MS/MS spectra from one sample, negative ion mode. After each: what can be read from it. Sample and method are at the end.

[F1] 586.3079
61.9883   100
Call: Ranked ion formulas (unconfirmed): C25H48NO14- (score 0.82, explains 85%). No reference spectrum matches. Collision energy 27.5.

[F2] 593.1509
227.0348   25 [C13H7O4-];
229.0502   10 [C13H9O4-];
255.0297   44;
256.0364   5;
257.0453   5 [C14H9O5-];
284.0325   54 [C15H8O6-•];
285.0401   100 [C15H9O6-];
286.0434   4;
593.1516   95 [C27H29O15- precursor]
Call: [M-H]- of C27H30O15; a weak lead is kaempferol-3-O-rutinoside, CC1OC(OCC2OC(Oc3c(-c4ccc(O)cc4)oc4cc(O)cc(O)c4c3=O)C(O)C(O)C2O)C(O)C(O)C1O or something close to it. Collision energy 27.5.
Chance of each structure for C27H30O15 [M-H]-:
- kaempferol-3-O-rutinoside, CC1OC(OCC2OC(Oc3c(-c4ccc(O)cc4)oc4cc(O)cc(O)c4c3=O)C(O)C(O)C2O)C(O)C(O)C1O, p=67%
- Kaempferol-3-O-glucoside-3''-rhamnoside, CC1OC(OC2C(O)C(CO)OC(Oc3c(-c4ccc(O)cc4)oc4cc(O)cc(O)c4c3=O)C2O)C(O)C(O)C1O, p=3%
- Kaempferol-7-O-neohesperidoside, CC1OC(OC2C(Oc3c(-c4ccc(O)cc4)oc4cc(O)cc(O)c4c3=O)OC(CO)C(O)C2O)C(O)C(O)C1O, p=3%
- not listed, p=27%

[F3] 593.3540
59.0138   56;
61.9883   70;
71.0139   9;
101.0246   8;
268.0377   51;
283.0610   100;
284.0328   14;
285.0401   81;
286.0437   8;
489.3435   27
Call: Small ions: 101.0246 C4H5O3-, 71.0139 C3H3O2-, 59.0138 C2H3O2-. No formula scored well. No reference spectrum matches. Collision energy 27.5.

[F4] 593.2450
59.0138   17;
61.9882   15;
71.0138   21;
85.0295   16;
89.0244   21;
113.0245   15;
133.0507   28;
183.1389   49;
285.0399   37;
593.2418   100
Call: Small ions: 113.0245 C5H5O3-, 89.0244 C3H5O3-, 85.0295 C4H5O2-, 71.0138 C3H3O2-, 59.0138 C2H3O2-. Possible markers: 113.0245 (hexuronic acid or hexose fragment), 89.0244 (lactate). No formula scored well. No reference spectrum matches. Collision energy 27.5.

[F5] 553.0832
59.0138   20 [C2H3O2-];
60.9930   12 [CHO3-];
61.9883   15;
71.0137   13 [C3H3O2-];
88.9880   74 [C2HO4-];
255.0295   15;
271.0247   31;
300.0272   74 [C15H8O7-•];
301.0347   32;
463.0879   100 [C21H19O12- (C2H2O4 lost)]
Call: Tentative composition C23H21O16-. Collision energy 27.5.

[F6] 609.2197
59.0138   13 [C2H3O2-];
284.0323   88 [C15H8O6-•];
285.0359   77;
286.0381   74;
299.0558   100 [C16H11O6-];
300.0592   86;
301.0617   97;
361.1649   10;
505.2075   25 [C26H33O10-];
523.2190   7 [C26H35O11- (C3H2O3 lost)]
Call: Tentative composition C29H37O14-. Collision energy 27.5.

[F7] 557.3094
59.0138   19 [C2H3O2-];
61.9884   17;
71.0138   7 [C3H3O2-];
73.0294   4 [C3H5O2-];
85.0295   4 [C4H5O2-];
89.0243   4 [C3H5O3-];
101.0245   7 [C4H5O3-];
113.0246   5 [C5H5O3-];
521.3329   43 [C26H49O10- (HCl lost)];
557.3099   100 [C26H50ClO10- precursor]
Call: Tentative composition C26H50ClO10-. Collision energy 27.5.

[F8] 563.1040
59.0138   10 [C2H3O2-];
199.0402   6 [C12H7O3-];
243.0296   19 [C13H7O5-];
255.0296   21;
271.0247   39;
299.0195   66;
300.0270   28 [C15H8O7-•];
314.0431   42 [C16H10O7-•];
315.0509   100 [C16H11O7-];
519.1140   49 [C24H23O13- (CO2 lost)]
Call: Likely Isorhamnetin 3-(6''-malonylglucoside), COc1cc(-c2oc3cc(O)cc(O)c3c(=O)c2OC2OC(COC(=O)CC(=O)O)C(O)C(O)C2O)ccc1O or a close isomer (C25H24O15, [M-H]-). Collision energy 27.5.
Chance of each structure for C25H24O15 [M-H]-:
- Isorhamnetin 3-(6''-malonylglucoside), COc1cc(-c2oc3cc(O)cc(O)c3c(=O)c2OC2OC(COC(=O)CC(=O)O)C(O)C(O)C2O)ccc1O, p=31%
- not listed, p=69%

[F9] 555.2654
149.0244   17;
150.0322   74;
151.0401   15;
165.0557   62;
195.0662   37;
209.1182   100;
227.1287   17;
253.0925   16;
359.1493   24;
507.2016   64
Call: No formula scored well. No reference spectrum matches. Collision energy 27.5.

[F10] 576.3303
59.0138   28 [C2H3O2-];
78.9590   28 [O3P-];
168.0430   4 [C4H11NO4P-];
224.0694   11 [C7H15NO5P-];
277.2171   100 [C18H29O2-];
502.2939   91 [C25H45NO7P- (C3H6O2 lost)];
503.2969   6
Call: Likely formula C26H48NO7P ([M+CH3COO]-, ion C28H51NO9P-). Collision energy 27.5.

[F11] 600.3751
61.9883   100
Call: Ranked ion formulas (unconfirmed): C31H54NO10- (score 0.80, explains 79%). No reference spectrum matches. Collision energy 27.5.

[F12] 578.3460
59.0138   23 [C2H3O2-];
78.9590   22 [O3P-];
224.0693   8 [C7H15NO5P-];
279.2327   100 [C18H31O2-];
280.2361   5;
504.3093   81 [C25H47NO7P- (C3H6O2 lost)];
505.3127   5
Call: Tentatively the lipid LPC 18:2 (C26H50NO7P, [M+CH3COO]-). Collision energy 27.5.

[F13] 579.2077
59.0138   100 [C2H3O2-];
297.0771   9 [C17H13O5-];
309.0776   12 [C18H13O5-];
312.1003   8;
324.1002   11 [C19H16O5-•];
327.1235   42 [C19H19O5-];
339.1233   39 [C20H19O5-]
Call: Likely Dehydrodiconiferyl alcohol 4-O-beta-D-glucopyranoside, COc1cc(C2Oc3c(OC)cc(C=CCO)cc3C2CO)ccc1OC1OC(CO)C(O)C(O)C1O or a close isomer (C26H32O11, [M+CH3COO]-). Class: 2-arylbenzofuran flavonoids. Collision energy 27.5.
Chance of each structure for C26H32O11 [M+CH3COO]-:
- Dehydrodiconiferyl alcohol 4-O-beta-D-glucopyranoside, COc1cc(C2Oc3c(OC)cc(C=CCO)cc3C2CO)ccc1OC1OC(CO)C(O)C(O)C1O, p=36%
- COc1cc(C2Oc3c(OC)cc(C=CCO)cc3C2COC2OC(CO)C(O)C(O)C2O)ccc1O, p=10%
- COc1cc(C2Oc3c(OC)cc(C=CCOC4OC(CO)C(O)C(O)C4O)cc3C2CO)ccc1O, p=10%
- COc1cc(C2Oc3c(OC)cc(C4(O)CC4)cc3C2CO)ccc1OC1OC(CO)C(O)C(O)C1O, p=4%
- not listed, p=40%

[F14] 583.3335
59.0137   14 [C2H3O2-];
61.9883   40;
71.0138   5 [C3H3O2-];
137.0247   4 [C7H5O3-];
253.0925   27 [C9H17O8-];
272.1013   4;
287.2225   100 [C16H31O4-];
288.2254   4
Call: Tentative composition C27H51O13-. Collision energy 27.5.

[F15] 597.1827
123.0452   19 [C7H7O2-];
167.0349   38 [C8H7O4-];
209.0454   29 [C10H9O5-];
273.0768   22 [C15H13O5-];
315.0871   18 [C17H15O6-];
357.0977   100 [C19H17O7-];
387.1084   74 [C20H19O8-];
417.1187   22 [C21H21O9-];
477.1402   22 [C23H25O11-];
597.1741   19
Call: [M-H]- of C27H34O15; best candidate, uncertain: Phloretin + C-Hex, C-Hex, O=C(CCc1ccc(O)cc1)c1c(O)c(C2OC(CO)C(O)C(O)C2O)c(O)c(C2OC(CO)C(O)C(O)C2O)c1O. Collision energy 27.5.
Chance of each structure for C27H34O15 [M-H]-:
- Phloretin + C-Hex, C-Hex, O=C(CCc1ccc(O)cc1)c1c(O)c(C2OC(CO)C(O)C(O)C2O)c(O)c(C2OC(CO)C(O)C(O)C2O)c1O, p=53%
- not listed, p=47%

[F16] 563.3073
59.0138   25 [C2H3O2-];
71.0138   10 [C3H3O2-];
85.0295   8 [C4H5O2-];
89.0244   8 [C3H5O3-];
101.0244   9 [C4H5O3-];
211.1338   20 [C12H19O3-];
229.1441   16 [C12H21O4-];
253.0927   43 [C9H17O8-];
327.2174   100 [C18H31O5-];
503.3223   14
Call: Tentatively the lipid MGMG 18:2;O3 (C27H48O12, [M-H]-). Collision energy 27.5.

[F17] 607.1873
59.0138   23 [C2H3O2-];
71.0138   14 [C3H3O2-];
75.0087   15 [C2H3O3-];
85.0294   15 [C4H5O2-];
99.0087   11 [C4H3O3-];
113.0244   15 [C5H5O3-];
136.0529   12 [C8H8O2-•];
195.0662   63 [C10H11O4-];
445.1325   14;
607.1868   100 [C25H35O17- precursor]
Call: Tentative composition C25H35O17-. Collision energy 27.5.

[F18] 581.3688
59.0138   100 [C2H3O2-];
61.9883   6;
277.2173   5 [C18H29O2-]
Call: Tentative composition C32H53O9-. Collision energy 27.5.

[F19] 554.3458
59.0137   21 [C2H3O2-];
78.9590   18 [O3P-];
224.0691   8 [C7H15NO5P-];
255.2326   100 [C16H31O2-];
480.3089   69 [C23H47NO7P- (C3H6O2 lost)]
Call: Probably LPC 16:0, C24H50NO7P, as [M+CH3COO]-. Collision energy 27.5.

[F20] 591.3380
59.0138   100 [C2H3O2-];
61.9883   8;
71.0138   19 [C3H3O2-];
85.0294   11 [C4H5O2-];
101.0245   8 [C4H5O3-];
113.0245   12 [C5H5O3-];
268.0375   53 [C15H8O5-•];
283.0610   91 [C16H11O5-];
487.3275   53 [C26H47O8-];
505.3377   20 [C26H49O9- (C3H2O3 lost)]
Call: Likely formula C29H52O12 ([M-H]-, ion C29H51O12-). Collision energy 27.5.

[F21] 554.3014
61.9883   4;
78.9590   23;
224.0693   9;
279.2327   100 [C18H31O2-];
504.3092   82;
505.3123   5
Call: Probably LPC 18:2, C26H50NO7P, as [M+Cl]-. Collision energy 27.5.

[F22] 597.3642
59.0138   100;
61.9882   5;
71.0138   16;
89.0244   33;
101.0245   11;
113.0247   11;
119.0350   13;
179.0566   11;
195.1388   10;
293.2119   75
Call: Small ions: 113.0247 C5H5O3-, 101.0245 C4H5O3-, 89.0244 C3H5O3-, 71.0138 C3H3O2-, 59.0138 C2H3O2-. Possible markers: 89.0244 (lactate). No formula scored well. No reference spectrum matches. Collision energy 27.5.

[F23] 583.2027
59.0138   7 [C2H3O2-];
61.9883   5;
71.0138   4 [C3H3O2-];
108.0217   49 [C6H4O2-•];
109.0296   13 [C6H5O2-];
152.0114   94 [C7H4O4-•];
153.0195   5 [C7H5O4-];
399.0928   14 [C17H19O11-];
417.1031   7;
583.2027   100 [C27H35O14- precursor]
Call: Likely formula C27H36O14 ([M-H]-, ion C27H35O14-). Collision energy 27.5.
Chance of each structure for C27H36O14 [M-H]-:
- C=CC(C)(O)CCC=C(C)C(=O)OCC1(O)COC(OC2C(Oc3ccc(O)c(C(=O)O)c3)OCC(O)C2O)C1O (in silico), p=15%
- not listed, p=85%

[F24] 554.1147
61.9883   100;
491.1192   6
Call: Ranked ion formulas (unconfirmed): C23H24NO15- (score 0.88, explains 93%). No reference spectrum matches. Collision energy 27.5.

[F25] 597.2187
59.0138   49 [C2H3O2-];
149.0243   41 [C8H5O3-];
150.0322   78 [C8H6O3-•];
164.0478   17 [C9H8O3-•];
165.0555   100 [C9H9O3-];
195.0661   63 [C10H11O4-];
312.1002   18 [C18H16O5-•];
327.1233   78 [C19H19O5-];
337.0916   17;
375.1444   30 [C20H23O7-]
Call: [M+CH3COO]- of C26H34O12; a weak lead is Citrusin A, COc1cc(C=CCO)ccc1OC(CO)C(O)c1ccc(OC2OC(CO)C(O)C(O)C2O)c(OC)c1 or something close to it. Collision energy 27.5.
Chance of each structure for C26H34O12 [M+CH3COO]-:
- Citrusin A, COc1cc(C=CCO)ccc1OC(CO)C(O)c1ccc(OC2OC(CO)C(O)C(O)C2O)c(OC)c1, p=52%
- COc1ccc(C=CCO)cc1OC(CO)C(O)c1ccc(OC2OC(CO)C(O)C(O)C2O)c(OC)c1, p=8%
- COc1cc(C(O)C(CO)Oc2ccc(C=CCOC3OC(CO)C(O)C(O)C3O)cc2OC)ccc1O, p=3%
- not listed, p=37%

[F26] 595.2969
59.0138   100 [C2H3O2-];
71.0138   46 [C3H3O2-];
85.0295   16 [C4H5O2-];
89.0244   44 [C3H5O3-];
101.0245   23 [C4H5O3-];
113.0245   22 [C5H5O3-];
119.0350   19 [C4H7O4-];
179.0563   8 [C6H11O6-];
269.0450   12;
535.2729   78
Call: Tentative composition C27H47O14-. Collision energy 27.5.

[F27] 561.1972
59.0138   40 [C2H3O2-];
71.0137   19 [C3H3O2-];
73.0294   16 [C3H5O2-];
89.0244   20 [C3H5O3-];
101.0245   20 [C4H5O3-];
136.0165   77 [C7H4O3-•];
149.0455   27 [C5H9O5-];
151.0400   100 [C8H7O3-];
339.1227   16;
357.1339   99 [C20H21O6-]
Call: Likely formula C28H34O12 ([M-H]-, ion C28H33O12-). Collision energy 27.5.
Chance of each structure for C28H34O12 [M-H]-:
- COc1cc(C2OCC3C(c4ccc(OC5OC(COC(C)=O)C(O)C(O)C5O)c(OC)c4)OCC23)ccc1O (in silico), p=7%
- COc1cc(C2OCC3C(c4ccc(OC5OC(CO)C(O)C(O)C5OC(C)=O)c(OC)c4)OCC23)ccc1O (in silico), p=3%
- not listed, p=90%

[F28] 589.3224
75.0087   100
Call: Small ions: 75.0087 C2H3O3-. Ranked ion formulas (unconfirmed): C29H49O12- (score 0.84, explains 93%). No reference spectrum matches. Collision energy 27.5.

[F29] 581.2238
59.0137   21 [C2H3O2-];
175.0397   15 [C10H7O3-];
180.0428   7;
190.0633   18 [C11H10O3-•];
191.0711   11 [C11H11O3-];
194.0583   8;
205.0867   17 [C12H13O3-];
208.0737   13 [C11H12O4-•];
329.1385   10;
389.1603   100 [C21H25O7-]
Call: [M-H]- of C28H38O13; a weak lead is Tortoside B (Manglieside E), COc1cc(C2OCC(Cc3cc(OC)c(OC4OC(CO)C(O)C(O)C4O)c(OC)c3)C2CO)cc(OC)c1O or something close to it. Collision energy 27.5.

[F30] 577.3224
59.0138   60 [C2H3O2-];
71.0138   29 [C3H3O2-];
89.0244   20 [C3H5O3-];
160.0404   24;
162.0561   56;
253.0921   31;
268.0374   52 [C15H8O5-•];
282.0883   28;
283.0611   75 [C16H11O5-];
341.2330   100 [C19H33O5-]
Call: Tentative composition C28H49O12-. Collision energy 27.5.

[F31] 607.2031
59.0137   9 [C2H3O2-];
75.0087   7 [C2H3O3-];
85.0294   7 [C4H5O2-];
159.0454   7 [C10H7O2-];
160.0529   17 [C10H8O2-•];
175.0764   18 [C11H11O2-];
314.1155   11 [C18H18O5-•];
329.1392   100 [C19H21O5-];
330.1426   7;
341.1388   13 [C20H21O5-]
Call: Likely formula C29H36O14 ([M-H]-, ion C29H35O14-). Collision energy 27.5.
Chance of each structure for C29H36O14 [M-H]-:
- COc1cc(C2OCC(Cc3ccc(OC4OC(COC(=O)CC(=O)O)C(O)C(O)C4O)c(OC)c3)C2CO)ccc1O (in silico), p=7%
- COc1cc(CC2COC(c3ccc(OC4OC(COC(=O)CC(=O)O)C(O)C(O)C4O)c(OC)c3)C2CO)ccc1O (in silico), p=4%
- not listed, p=89%

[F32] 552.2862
61.9883   7;
78.9590   7;
277.2171   100 [C18H29O2-];
502.2942   44
Call: Tentatively the lipid LPC 18:3 (C26H48NO7P, [M+Cl]-). Collision energy 27.5.

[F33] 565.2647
57.0344   87 [C3H5O-];
61.9882   18;
121.0294   23 [C7H5O2-];
165.1283   55 [C11H17O-];
178.0633   35 [C10H10O3-•];
183.1388   41 [C11H19O2-];
193.0867   100 [C11H13O3-];
227.1284   27 [C12H19O4-];
293.1391   49 [C16H21O5-];
565.2638   71 [C29H41O11- precursor]
Call: Tentative composition C29H41O11-. Collision energy 27.5.

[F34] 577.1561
57.0345   23 [C3H5O-];
99.0452   7 [C5H7O2-];
117.0347   20 [C8H5O-];
119.0502   24 [C8H7O-];
125.0245   7 [C6H5O3-];
145.0295   100 [C9H5O2-];
163.0401   24 [C9H7O3-];
433.1136   33 [C21H21O10-];
475.1243   27 [C23H23O11-];
515.1552   11 [C26H27O11- (CH2O3 lost)]
Call: [M-H]- of C27H30O14; a weak lead is Cc1occc(=O)c1OC1OC(COC(=O)CC(C)(O)CC(=O)O)C(OC(=O)C=Cc2ccc(O)cc2)C(O)C1O or something close to it. Collision energy 27.5.
Chance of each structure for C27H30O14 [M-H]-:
- Cc1occc(=O)c1OC1OC(COC(=O)CC(C)(O)CC(=O)O)C(OC(=O)C=Cc2ccc(O)cc2)C(O)C1O, p=35%
- Cc1occc(=O)c1OC1OC(COC(=O)CC(C)(O)CC(=O)O)C(O)C(OC(=O)C=Cc2ccc(O)cc2)C1O, p=10%
- Cc1occc(=O)c1OC1OC(COC(=O)CC(C)(O)CC(=O)O)C(O)C(O)C1OC(=O)C=Cc1ccc(O)cc1, p=8%
- not listed, p=47%

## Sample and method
Species named by the depositors: Robinia pseudoacacia
MS platform: Q Exactive
Title: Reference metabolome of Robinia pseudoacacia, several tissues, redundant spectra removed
